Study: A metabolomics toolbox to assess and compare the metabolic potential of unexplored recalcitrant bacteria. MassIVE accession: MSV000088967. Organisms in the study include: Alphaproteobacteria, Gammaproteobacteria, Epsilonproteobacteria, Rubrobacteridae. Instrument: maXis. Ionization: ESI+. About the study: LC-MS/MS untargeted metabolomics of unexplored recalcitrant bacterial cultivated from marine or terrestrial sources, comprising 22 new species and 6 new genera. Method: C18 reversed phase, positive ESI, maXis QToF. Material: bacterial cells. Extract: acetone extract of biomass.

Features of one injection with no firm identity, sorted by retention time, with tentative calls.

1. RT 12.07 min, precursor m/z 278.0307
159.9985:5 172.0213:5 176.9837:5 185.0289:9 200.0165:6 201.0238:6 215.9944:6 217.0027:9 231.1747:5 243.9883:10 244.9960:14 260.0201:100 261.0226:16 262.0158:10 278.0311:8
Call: Best ion formula, uncertain: C13H12NO2S2+. Confidence 0.80.
Ranked candidates for C13H11NO2S2 [M+H]+: 0.10 (3-methoxy-2-pyridinyl)-thieno[3,2-b]thiophen-5-ylmethanol, COc1cccnc1C(O)c1cc2sccc2s1; 0.90 none of these
Peak formulas, by exact mass: m/z 172.0213 C10H6NS+; m/z 176.9837 C9H5S2+; m/z 200.0165 C11H6NOS+ loss of C2H6OS; m/z 215.9944 C11H6NS2+ loss of C2H6O2; m/z 244.9960 C12H7NOS2+•; m/z 260.0201 C13H10NOS2+ loss of H2O; m/z 278.0311 C13H12NO2S2+ (precursor)

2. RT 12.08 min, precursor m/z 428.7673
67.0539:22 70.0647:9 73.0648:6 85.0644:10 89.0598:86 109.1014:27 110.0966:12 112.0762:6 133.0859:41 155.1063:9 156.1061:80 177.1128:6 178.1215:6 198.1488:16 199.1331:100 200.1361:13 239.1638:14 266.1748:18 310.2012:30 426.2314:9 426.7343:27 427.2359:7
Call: Fragments with one fitting formula: 133.0859 C6H13O3+, 112.0762 C6H10NO+, 110.0966 C7H12N+, 109.1014 C8H13+, 89.0598 C4H9O2+, 73.0648 C4H9O+, 70.0647 C4H8N+, 67.0539 C5H7+. Commonly read as 133.0859 (polyethylene glycol unit), 89.0598 (polyethylene glycol unit), though other structures fit.

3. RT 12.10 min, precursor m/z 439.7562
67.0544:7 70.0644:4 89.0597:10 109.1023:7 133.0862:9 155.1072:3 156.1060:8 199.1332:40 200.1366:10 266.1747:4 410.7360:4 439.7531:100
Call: Fragments with one fitting formula: 155.1072 C9H15O2+, 133.0862 C6H13O3+, 89.0597 C4H9O2+, 67.0544 C5H7+. Commonly read as 133.0862 (polyethylene glycol unit), 89.0597 (polyethylene glycol unit), though other structures fit.

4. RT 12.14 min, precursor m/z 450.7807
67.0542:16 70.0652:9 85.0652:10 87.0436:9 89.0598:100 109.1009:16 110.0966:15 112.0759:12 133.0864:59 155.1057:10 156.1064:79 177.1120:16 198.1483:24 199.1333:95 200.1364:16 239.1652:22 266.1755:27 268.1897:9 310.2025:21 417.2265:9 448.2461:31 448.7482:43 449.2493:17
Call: Fragments with one fitting formula: 133.0864 C6H13O3+, 112.0759 C6H10NO+, 110.0966 C7H12N+, 109.1009 C8H13+, 89.0598 C4H9O2+, 87.0436 C4H7O2+, 85.0652 C5H9O+, 70.0652 C4H8N+, 67.0542 C5H7+. Commonly read as 133.0864 (polyethylene glycol unit), 89.0598 (polyethylene glycol unit), though other structures fit.

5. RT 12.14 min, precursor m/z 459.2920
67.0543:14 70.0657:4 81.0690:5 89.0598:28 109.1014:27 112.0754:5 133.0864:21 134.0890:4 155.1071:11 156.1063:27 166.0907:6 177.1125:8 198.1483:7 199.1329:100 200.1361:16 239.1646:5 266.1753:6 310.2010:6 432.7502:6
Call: Fragments with one fitting formula: 155.1071 C9H15O2+, 133.0864 C6H13O3+, 109.1014 C8H13+, 89.0598 C4H9O2+, 67.0543 C5H7+. Commonly read as 133.0864 (polyethylene glycol unit), 89.0598 (polyethylene glycol unit), though other structures fit.

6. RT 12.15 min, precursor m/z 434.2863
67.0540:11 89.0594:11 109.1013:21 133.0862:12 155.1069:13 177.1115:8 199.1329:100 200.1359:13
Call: Fragments with one fitting formula: 155.1069 C9H15O2+, 133.0862 C6H13O3+, 109.1013 C8H13+, 89.0594 C4H9O2+, 67.0540 C5H7+. Formula candidates: C20H40N3O7+ (score 0.27, explains 89%).

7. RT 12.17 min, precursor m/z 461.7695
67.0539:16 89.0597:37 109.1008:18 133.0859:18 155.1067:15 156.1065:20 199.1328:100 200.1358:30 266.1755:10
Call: Fragments with one fitting formula: 155.1067 C9H15O2+, 133.0859 C6H13O3+, 109.1008 C8H13+, 89.0597 C4H9O2+, 67.0539 C5H7+. Commonly read as 133.0859 (polyethylene glycol unit), 89.0597 (polyethylene glycol unit), though other structures fit.

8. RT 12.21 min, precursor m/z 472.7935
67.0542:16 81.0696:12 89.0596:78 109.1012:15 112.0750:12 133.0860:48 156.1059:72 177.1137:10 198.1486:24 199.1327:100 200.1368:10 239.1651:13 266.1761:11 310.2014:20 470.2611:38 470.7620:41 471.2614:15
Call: Fragments with one fitting formula: 133.0860 C6H13O3+, 109.1012 C8H13+, 89.0596 C4H9O2+, 81.0696 C6H9+, 67.0542 C5H7+. Commonly read as 133.0860 (polyethylene glycol unit), 89.0596 (polyethylene glycol unit), though other structures fit.

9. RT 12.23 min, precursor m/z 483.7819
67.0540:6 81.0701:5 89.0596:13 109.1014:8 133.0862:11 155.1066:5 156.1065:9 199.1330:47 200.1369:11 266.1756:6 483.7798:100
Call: Fragments with one fitting formula: 155.1066 C9H15O2+, 133.0862 C6H13O3+, 109.1014 C8H13+, 89.0596 C4H9O2+, 81.0701 C6H9+, 67.0540 C5H7+. Commonly read as 133.0862 (polyethylene glycol unit), 89.0596 (polyethylene glycol unit), though other structures fit.

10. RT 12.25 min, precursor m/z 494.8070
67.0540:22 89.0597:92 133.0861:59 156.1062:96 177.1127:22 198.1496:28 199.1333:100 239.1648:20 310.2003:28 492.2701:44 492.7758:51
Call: Fragments with one fitting formula: 133.0861 C6H13O3+, 89.0597 C4H9O2+, 67.0540 C5H7+. Commonly read as 133.0861 (polyethylene glycol unit), 89.0597 (polyethylene glycol unit), though other structures fit.

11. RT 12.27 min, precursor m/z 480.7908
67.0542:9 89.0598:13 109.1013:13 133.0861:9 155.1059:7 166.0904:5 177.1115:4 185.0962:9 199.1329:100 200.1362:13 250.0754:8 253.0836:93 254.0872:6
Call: Fragments with one fitting formula: 133.0861 C6H13O3+, 109.1013 C8H13+, 89.0598 C4H9O2+, 67.0542 C5H7+.

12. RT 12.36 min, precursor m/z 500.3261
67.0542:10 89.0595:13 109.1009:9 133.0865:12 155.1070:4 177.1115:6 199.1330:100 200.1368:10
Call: Fragments with one fitting formula: 133.0865 C6H13O3+, 109.1009 C8H13+, 89.0595 C4H9O2+, 67.0542 C5H7+.

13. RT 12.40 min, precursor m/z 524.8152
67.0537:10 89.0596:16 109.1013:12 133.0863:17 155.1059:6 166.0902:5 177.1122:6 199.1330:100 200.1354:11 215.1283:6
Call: Fragments with one fitting formula: 133.0863 C6H13O3+, 109.1013 C8H13+, 89.0596 C4H9O2+, 67.0537 C5H7+. Commonly read as 133.0863 (polyethylene glycol unit), 89.0596 (polyethylene glycol unit), though other structures fit.

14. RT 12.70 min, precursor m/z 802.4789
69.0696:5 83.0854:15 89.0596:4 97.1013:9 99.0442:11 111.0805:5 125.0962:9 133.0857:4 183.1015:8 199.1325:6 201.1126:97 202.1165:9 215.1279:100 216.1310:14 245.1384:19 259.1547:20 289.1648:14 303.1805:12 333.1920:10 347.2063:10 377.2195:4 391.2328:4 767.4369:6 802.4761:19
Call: Ion C37H72NO17+, likely [M+NH4]+ of C37H68O17; structure open. Class: Carboxylic acids and derivatives. Confidence 0.78.
Ranked candidates for C37H68O17 [M+NH4]+: 0.20 O=C(O)CCCCCCCC(=O)OCCOCCOCCOCCOCCOCCOCCOCCOCCOCCOC(=O)CCCCCCC(=O)O (in silico); 0.80 none of these
Peak formulas, by exact mass: m/z 69.0696 C5H9+; m/z 83.0854 C6H11+; m/z 89.0596 C4H9O2+; m/z 97.1013 C7H13+; m/z 99.0442 C5H7O2+; m/z 111.0805 C7H11O+; m/z 125.0962 C8H13O+; m/z 133.0857 C6H13O3+; m/z 183.1015 C10H15O3+; m/z 199.1325 C11H19O3+; m/z 201.1126 C10H17O4+; m/z 215.1279 C11H19O4+; m/z 245.1384 C12H21O5+; m/z 259.1547 C13H23O5+; m/z 289.1648 C14H25O6+; m/z 303.1805 C15H27O6+; m/z 333.1920 C16H29O7+; m/z 347.2063 C17H31O7+; m/z 391.2328 C19H35O8+; m/z 802.4761 C37H72NO17+ (precursor)

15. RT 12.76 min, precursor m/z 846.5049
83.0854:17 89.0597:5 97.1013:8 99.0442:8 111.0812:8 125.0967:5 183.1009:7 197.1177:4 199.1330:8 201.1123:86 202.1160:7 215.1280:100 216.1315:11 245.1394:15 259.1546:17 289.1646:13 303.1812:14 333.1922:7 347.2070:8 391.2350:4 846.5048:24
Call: Ion C39H76NO18+, likely [M+NH4]+ of C39H72O18; structure open. Confidence 0.78.
Ranked candidates for C39H72O18 [M+NH4]+: 0.22 O=C(O)CCCCCCCC(=O)OCCOCCOCCOCCOCCOCCOCCOCCOCCOCCOCCOC(=O)CCCCCCC(=O)O (in silico); 0.78 none of these
Peak formulas, by exact mass: m/z 83.0854 C6H11+; m/z 89.0597 C4H9O2+; m/z 97.1013 C7H13+; m/z 99.0442 C5H7O2+; m/z 111.0812 C7H11O+; m/z 125.0967 C8H13O+; m/z 183.1009 C10H15O3+; m/z 197.1177 C11H17O3+; m/z 199.1330 C11H19O3+; m/z 201.1123 C10H17O4+; m/z 215.1280 C11H19O4+; m/z 245.1394 C12H21O5+; m/z 259.1546 C13H23O5+; m/z 289.1646 C14H25O6+; m/z 303.1812 C15H27O6+; m/z 333.1922 C16H29O7+; m/z 347.2070 C17H31O7+; m/z 846.5048 C39H76NO18+ (precursor)

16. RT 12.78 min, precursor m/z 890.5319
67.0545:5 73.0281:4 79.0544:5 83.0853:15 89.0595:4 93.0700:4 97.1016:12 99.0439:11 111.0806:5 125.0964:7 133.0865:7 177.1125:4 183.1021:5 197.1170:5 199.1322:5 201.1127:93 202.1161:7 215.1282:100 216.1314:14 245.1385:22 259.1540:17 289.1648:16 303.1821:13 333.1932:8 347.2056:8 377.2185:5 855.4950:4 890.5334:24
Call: Best ion formula, uncertain: C41H80NO19+. Confidence 0.54.
Ranked candidates for C41H76O19 [M+NH4]+: 0.13 O=C(O)CCCCCCCC(=O)OCCOCCOCCOCCOCCOCCOCCOCCOCCOCCOCCOCCOC(=O)CCCCCCC(=O)O (in silico); 0.87 none of these
Peak formulas, by exact mass: m/z 67.0545 C5H7+; m/z 73.0281 C3H5O2+; m/z 79.0544 C6H7+; m/z 83.0853 C6H11+; m/z 89.0595 C4H9O2+; m/z 93.0700 C7H9+; m/z 97.1016 C7H13+; m/z 99.0439 C5H7O2+; m/z 111.0806 C7H11O+; m/z 125.0964 C8H13O+; m/z 133.0865 C6H13O3+; m/z 177.1125 C8H17O4+; m/z 183.1021 C10H15O3+; m/z 197.1170 C11H17O3+; m/z 199.1322 C11H19O3+; m/z 201.1127 C10H17O4+; m/z 215.1282 C11H19O4+; m/z 245.1385 C12H21O5+; m/z 259.1540 C13H23O5+; m/z 289.1648 C14H25O6+; m/z 303.1821 C18H25NO3+•; m/z 347.2056 C17H31O7+; m/z 377.2185 C18H33O8+; m/z 855.4950 C41H75O18+ loss of H2O + NH3; m/z 890.5334 C41H80NO19+ (precursor)
